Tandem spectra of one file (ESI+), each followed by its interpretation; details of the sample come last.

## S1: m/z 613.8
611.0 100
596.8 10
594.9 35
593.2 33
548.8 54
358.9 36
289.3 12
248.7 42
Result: Likely inorganic or metal-containing ion. Estimated probability 0.65. The spectrum may be mixed. RT 10.0 min. Collision energy 35.

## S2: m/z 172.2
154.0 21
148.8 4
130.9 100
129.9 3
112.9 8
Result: Tentative composition C10H22NO+. RT 12.1 min. Collision energy 35.

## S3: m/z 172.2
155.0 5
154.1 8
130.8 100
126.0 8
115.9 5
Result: Tentative composition C10H22NO+. The spectrum may be mixed. RT 11.7 min. Collision energy 35.

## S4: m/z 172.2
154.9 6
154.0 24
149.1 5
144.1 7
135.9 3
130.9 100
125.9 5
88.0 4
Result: Tentative composition C10H22NO+. The spectrum may be mixed. RT 10.9 min. Collision energy 35.

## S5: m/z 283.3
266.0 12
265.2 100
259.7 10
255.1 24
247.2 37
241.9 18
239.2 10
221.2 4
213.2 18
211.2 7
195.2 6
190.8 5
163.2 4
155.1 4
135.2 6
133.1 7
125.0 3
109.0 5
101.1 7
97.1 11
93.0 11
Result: Tentative composition C18H35O2+. This scan alone may not settle the call. RT 10.7 min. Collision energy 35.

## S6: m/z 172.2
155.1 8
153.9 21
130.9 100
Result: Tentative composition C10H22NO+. RT 11.3 min. Collision energy 35.

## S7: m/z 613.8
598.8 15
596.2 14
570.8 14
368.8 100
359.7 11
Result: Likely inorganic or metal-containing ion. Estimated probability 0.65. RT 10.6 min. Collision energy 35.

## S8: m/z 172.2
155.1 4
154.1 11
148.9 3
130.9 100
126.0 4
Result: Tentative composition C10H22NO+. RT 11.2 min. Collision energy 35.

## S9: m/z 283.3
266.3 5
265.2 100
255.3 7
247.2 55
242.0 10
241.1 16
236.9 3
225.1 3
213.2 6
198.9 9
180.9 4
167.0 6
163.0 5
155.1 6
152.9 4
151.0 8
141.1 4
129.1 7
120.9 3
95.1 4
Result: Tentative composition C18H35O2+. RT 10.7 min. Collision energy 35.

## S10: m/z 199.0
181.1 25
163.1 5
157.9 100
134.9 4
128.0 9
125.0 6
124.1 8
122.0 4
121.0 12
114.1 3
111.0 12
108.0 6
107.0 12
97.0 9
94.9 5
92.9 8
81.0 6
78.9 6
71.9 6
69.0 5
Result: Likely inorganic or metal-containing ion. Estimated probability 0.65. RT 11.4 min. Collision energy 35.

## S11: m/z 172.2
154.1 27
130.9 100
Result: Tentative composition C10H22NO+. RT 10.0 min. Collision energy 35.

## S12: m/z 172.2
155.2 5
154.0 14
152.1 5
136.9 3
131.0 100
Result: Tentative composition C10H22NO+. RT 10.4 min. Collision energy 35.

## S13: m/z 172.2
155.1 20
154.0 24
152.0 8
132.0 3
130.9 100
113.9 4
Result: Tentative composition C10H22NO+. RT 9.6 min. Collision energy 35.

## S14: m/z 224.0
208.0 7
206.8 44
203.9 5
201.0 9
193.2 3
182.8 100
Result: Likely inorganic or metal-containing ion. Estimated probability 0.65. RT 11.1 min. Collision energy 35.

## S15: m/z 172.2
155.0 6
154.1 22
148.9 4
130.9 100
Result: Tentative composition C10H22NO+. RT 10.8 min. Collision energy 35.

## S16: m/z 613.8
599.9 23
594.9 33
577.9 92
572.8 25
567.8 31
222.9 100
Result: Likely inorganic or metal-containing ion. Estimated probability 0.65. The spectrum may be mixed. RT 10.3 min. Collision energy 35.

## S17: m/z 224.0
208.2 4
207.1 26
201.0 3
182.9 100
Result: Likely inorganic or metal-containing ion. Estimated probability 0.65. The spectrum may be mixed. RT 9.8 min. Collision energy 35.

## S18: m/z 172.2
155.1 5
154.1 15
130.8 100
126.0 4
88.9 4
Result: Tentative composition C10H22NO+. The spectrum may be mixed. RT 11.7 min. Collision energy 35.

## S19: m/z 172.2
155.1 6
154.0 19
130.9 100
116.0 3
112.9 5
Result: Tentative composition C10H22NO+. The spectrum may be mixed. RT 12.1 min. Collision energy 35.

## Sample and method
Instrument: LTQ-FT (Thermo Fisher Scientific)
Sample: a blank or control run
Title: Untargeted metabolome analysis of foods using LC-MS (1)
